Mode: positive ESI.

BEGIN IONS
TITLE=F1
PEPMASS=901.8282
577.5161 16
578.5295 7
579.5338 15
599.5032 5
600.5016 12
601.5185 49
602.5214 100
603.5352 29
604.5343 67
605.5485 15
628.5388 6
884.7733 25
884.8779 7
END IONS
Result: Best ion formula, uncertain: C57H109N2O5+. Another ion of the same compound would help confirm this. Eluted at 651 s.
Annotated peaks: 605.5485 C39H73O4+ | 604.5343 C38H70NO4+ | 603.5352 C39H71O4+ | 601.5185 C39H69O4+ | 579.5338 C37H71O4+

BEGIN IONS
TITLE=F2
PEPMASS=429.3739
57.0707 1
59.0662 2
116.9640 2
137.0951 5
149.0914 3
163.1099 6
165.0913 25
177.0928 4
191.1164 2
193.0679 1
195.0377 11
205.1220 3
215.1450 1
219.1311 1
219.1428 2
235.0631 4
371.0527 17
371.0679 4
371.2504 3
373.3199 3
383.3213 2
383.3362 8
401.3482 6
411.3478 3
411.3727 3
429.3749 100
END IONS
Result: Ion formula C29H49O2+; adduct and structure open. Possibly formed in the source. Eluted at 655 s.

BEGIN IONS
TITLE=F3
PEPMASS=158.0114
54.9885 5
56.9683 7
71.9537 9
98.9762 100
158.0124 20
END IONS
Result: Reads as inorganic or metal-containing ion. Eluted at 665 s.

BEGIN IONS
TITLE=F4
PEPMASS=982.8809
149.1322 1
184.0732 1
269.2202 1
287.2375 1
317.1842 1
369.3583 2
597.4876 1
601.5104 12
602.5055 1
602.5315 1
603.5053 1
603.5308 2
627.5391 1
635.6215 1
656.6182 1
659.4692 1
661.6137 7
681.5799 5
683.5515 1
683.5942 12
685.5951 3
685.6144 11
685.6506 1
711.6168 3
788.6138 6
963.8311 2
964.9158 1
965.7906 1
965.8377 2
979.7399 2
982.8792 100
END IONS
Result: Best ion formula, uncertain: C63H116NO6+. Class: Glycerolipids. Eluted at 671 s.
Annotated peaks: 982.8792 C63H116NO6+ (precursor) | 711.6168 C46H81NO4+• | 685.6506 C46H85O3+ | 685.6144 C45H81O4+ | 683.5942 C45H79O4+ | 681.5799 C45H77O4+ | 661.6137 C43H81O4+ | 656.6182 C40H82NO5+ | 627.5391 C41H71O4+ | 601.5104 C38H67NO4+• | 597.4876 C39H65O4+ | 287.2375 C20H31O+ | 149.1322 C11H17+

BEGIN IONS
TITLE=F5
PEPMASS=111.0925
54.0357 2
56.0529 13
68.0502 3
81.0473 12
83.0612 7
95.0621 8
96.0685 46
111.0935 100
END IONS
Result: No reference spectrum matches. Formula: undetermined. Losses from the precursor: C2H4 to 83.0612. Fragments with one fitting formula: 83.0612 C4H7N2+, 68.0502 C4H6N+. Eluted at 685 s.

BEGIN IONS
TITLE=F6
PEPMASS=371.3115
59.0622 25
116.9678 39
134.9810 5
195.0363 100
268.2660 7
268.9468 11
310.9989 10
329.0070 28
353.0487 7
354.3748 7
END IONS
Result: Best ion formula, uncertain: C17H43N2O6+. Another ion of the same compound would help confirm this. Much of the strong signal is not assigned to this ion. Eluted at 691 s.

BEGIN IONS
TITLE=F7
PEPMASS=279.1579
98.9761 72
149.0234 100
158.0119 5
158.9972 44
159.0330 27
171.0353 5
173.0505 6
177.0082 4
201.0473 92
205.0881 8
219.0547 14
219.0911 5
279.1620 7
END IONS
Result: Reads as calcium adduct ion (CaC10H27N2O4+). Eluted at 693 s.

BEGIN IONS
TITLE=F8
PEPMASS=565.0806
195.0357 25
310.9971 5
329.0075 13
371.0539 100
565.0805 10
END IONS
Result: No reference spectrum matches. Candidate ion formulas, none certain: C27H22N2O8PS+ (100% of fragment height). Eluted at 694 s.

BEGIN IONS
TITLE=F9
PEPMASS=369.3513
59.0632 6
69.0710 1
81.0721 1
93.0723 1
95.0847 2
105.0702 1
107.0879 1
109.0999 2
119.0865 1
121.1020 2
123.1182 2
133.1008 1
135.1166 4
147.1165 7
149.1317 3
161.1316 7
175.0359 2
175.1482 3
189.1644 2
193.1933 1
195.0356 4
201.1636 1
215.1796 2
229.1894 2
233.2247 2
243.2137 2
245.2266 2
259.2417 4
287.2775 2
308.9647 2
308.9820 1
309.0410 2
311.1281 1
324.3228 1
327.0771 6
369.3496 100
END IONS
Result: Best ion formula, uncertain: C27H45+. A better scan would help confirm this. Eluted at 732 s.

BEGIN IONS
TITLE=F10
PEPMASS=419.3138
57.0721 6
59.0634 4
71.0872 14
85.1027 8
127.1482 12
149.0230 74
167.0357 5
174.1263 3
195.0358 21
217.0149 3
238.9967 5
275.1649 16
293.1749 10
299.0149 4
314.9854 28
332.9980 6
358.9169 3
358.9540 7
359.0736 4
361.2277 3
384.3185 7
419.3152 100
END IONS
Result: Tentatively Diisononyl phthalate, CC(C)CCCCCCOC(=O)c1ccccc1C(=O)OCCCCCCC(C)C or a related isomer (C26H42O4, [M+H]+). Class: Benzene and substituted derivatives. Eluted at 791 s.
Annotated peaks: 419.3152 C26H43O4+ (precursor) | 293.1749 C17H25O4+ | 275.1649 C17H23O3+ | 149.0230 C8H5O3+ | 127.1482 C9H19+
Chance of each structure for C26H42O4 [M+H]+: Diisononyl phthalate, CC(C)CCCCCCOC(=O)c1ccccc1C(=O)OCCCCCCC(C)C 54% | Bis(3,5,5-trimethylhexyl) phthalate, CC(CCOC(=O)c1ccccc1C(=O)OCCC(C)CC(C)(C)C)CC(C)(C)C 7% | Dinonyl phthalate, CCCCCCCCCOC(=O)c1ccccc1C(=O)OCCCCCCCCC 4% | something else 35%

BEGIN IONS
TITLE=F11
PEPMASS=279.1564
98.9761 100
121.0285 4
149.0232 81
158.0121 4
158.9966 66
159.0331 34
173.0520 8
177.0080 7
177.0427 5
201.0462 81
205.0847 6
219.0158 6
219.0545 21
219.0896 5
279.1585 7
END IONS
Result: Reads as calcium adduct ion (CaC10H27N2O4+). Eluted at 903 s.

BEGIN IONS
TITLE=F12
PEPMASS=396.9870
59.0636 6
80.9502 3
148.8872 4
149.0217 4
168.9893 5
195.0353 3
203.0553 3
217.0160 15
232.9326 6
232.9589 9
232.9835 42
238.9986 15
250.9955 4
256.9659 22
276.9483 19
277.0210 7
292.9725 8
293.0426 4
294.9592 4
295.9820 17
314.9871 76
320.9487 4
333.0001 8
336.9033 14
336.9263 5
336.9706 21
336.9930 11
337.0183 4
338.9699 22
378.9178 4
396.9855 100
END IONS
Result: Reads as inorganic or metal-containing ion. Eluted at 973 s.

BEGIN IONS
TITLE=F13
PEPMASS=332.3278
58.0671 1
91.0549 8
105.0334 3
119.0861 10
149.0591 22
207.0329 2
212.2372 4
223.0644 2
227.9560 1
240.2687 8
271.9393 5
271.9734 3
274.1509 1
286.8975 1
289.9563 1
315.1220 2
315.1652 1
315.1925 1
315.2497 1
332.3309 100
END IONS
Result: Best ion formula, uncertain: C23H42N+. Eluted at 1010 s.

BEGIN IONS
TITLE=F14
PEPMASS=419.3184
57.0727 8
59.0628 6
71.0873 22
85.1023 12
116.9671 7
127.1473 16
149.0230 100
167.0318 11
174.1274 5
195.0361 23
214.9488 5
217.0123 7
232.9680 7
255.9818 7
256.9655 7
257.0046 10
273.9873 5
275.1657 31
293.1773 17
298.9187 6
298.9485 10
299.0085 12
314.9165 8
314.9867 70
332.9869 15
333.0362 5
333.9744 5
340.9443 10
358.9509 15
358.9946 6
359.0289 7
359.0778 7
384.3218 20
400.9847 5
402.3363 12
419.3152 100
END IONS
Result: [M+H]+ of C26H42O4; probably Diisononyl phthalate, CC(C)CCCCCCOC(=O)c1ccccc1C(=O)OCCCCCCC(C)C or a near isomer. Eluted at 1012 s.

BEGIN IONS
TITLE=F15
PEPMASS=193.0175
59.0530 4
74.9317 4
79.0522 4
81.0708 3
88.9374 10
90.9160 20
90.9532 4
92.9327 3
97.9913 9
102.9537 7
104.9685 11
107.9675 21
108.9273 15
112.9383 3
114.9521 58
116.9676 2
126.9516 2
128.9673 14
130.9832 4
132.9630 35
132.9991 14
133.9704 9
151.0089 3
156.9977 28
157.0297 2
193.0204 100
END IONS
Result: Reads as inorganic or metal-containing ion. Eluted at 1032 s.

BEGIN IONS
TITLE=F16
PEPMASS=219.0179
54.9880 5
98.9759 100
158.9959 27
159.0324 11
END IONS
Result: Reads as metal adduct ion. Eluted at 1171 s.

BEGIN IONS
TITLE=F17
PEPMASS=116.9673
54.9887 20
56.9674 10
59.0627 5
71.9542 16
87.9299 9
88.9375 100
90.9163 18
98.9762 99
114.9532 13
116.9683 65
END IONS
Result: Reads as inorganic or metal-containing ion. Eluted at 1187 s.

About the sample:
Organism or sample type: Homo sapiens
Clinical group: bipolar disorder (type I)
Method: positive mode QTOF
Material: fasted plasma
Project: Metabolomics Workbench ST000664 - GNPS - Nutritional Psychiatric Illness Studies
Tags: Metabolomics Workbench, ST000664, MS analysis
